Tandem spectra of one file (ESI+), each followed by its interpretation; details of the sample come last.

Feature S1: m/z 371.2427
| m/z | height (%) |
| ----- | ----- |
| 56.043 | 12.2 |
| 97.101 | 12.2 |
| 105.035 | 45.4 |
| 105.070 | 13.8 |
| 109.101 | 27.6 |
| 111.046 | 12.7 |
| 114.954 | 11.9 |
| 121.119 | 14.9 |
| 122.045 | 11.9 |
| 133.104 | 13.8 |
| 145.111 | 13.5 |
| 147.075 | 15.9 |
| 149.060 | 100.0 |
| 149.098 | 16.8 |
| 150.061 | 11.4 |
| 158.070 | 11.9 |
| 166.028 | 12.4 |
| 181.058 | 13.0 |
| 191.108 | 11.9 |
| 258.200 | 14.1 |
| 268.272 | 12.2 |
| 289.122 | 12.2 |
Fragments with one fitting formula: 109.101 C8H13+, 105.070 C8H9+, 97.101 C7H13+. It comes off at 5.3 min.

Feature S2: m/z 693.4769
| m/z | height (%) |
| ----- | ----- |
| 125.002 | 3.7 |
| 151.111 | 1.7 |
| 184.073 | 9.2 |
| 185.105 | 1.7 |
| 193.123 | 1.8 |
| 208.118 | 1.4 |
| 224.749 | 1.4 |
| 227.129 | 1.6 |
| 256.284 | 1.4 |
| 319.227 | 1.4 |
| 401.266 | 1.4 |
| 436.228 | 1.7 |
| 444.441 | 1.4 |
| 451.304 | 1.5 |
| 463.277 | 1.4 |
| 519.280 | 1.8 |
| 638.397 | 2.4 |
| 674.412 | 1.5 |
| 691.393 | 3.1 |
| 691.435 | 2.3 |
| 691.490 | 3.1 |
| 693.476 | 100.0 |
No confident match or formula. It comes off at 6.2 min.

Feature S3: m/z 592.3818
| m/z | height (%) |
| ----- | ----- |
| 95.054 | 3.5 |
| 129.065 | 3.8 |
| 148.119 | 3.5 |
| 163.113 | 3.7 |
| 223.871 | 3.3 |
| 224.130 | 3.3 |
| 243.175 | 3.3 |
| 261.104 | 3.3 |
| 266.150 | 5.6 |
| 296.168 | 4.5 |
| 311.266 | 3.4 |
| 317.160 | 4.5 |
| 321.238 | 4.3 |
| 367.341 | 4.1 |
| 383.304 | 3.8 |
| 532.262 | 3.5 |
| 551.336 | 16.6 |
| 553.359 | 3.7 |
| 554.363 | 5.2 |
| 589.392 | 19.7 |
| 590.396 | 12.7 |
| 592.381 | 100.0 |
Fragments with one fitting formula: 163.113 C11H15O+, 129.065 C5H9N2O2+. It comes off at 6.5 min.

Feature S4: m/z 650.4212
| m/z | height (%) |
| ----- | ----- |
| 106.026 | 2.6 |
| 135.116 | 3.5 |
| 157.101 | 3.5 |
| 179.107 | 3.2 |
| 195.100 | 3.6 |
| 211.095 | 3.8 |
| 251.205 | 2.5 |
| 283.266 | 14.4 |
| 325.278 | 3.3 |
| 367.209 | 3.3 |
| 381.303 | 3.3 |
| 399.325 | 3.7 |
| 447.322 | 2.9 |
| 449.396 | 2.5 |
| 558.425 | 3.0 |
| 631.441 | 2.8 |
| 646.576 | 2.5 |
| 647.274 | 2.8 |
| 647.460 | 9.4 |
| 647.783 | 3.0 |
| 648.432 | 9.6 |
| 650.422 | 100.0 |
Fragments with one fitting formula: 157.101 C12H13+, 135.116 C10H15+. It comes off at 7.1 min.

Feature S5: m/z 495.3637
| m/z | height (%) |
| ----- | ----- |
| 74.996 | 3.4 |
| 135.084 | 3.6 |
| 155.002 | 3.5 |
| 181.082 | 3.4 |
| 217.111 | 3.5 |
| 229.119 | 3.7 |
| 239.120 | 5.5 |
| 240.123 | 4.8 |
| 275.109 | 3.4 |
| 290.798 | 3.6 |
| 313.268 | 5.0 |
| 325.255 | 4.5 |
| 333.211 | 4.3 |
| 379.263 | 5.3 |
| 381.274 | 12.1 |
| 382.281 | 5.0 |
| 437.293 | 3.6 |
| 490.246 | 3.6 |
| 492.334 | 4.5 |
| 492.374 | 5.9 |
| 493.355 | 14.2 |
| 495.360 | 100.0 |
Unknown. It comes off at 7.4 min.

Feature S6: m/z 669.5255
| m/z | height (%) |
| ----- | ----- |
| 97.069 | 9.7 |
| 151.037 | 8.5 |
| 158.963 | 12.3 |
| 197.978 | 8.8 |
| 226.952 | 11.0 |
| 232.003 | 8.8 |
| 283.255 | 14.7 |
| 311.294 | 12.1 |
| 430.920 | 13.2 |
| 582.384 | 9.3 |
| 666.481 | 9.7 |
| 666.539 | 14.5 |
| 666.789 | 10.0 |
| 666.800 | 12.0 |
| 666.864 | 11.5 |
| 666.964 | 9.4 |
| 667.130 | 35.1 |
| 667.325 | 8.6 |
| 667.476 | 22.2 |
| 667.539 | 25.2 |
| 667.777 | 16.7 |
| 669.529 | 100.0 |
Unknown. It comes off at 9.3 min.

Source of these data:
Species named by the depositors: Homo sapiens
Mass spectrometer: maXis
Preparation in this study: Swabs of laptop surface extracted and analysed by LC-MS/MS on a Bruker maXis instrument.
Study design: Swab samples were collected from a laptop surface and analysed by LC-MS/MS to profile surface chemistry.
Material: laptop surface swab
Setting: laptop surface
Title: laptop v3
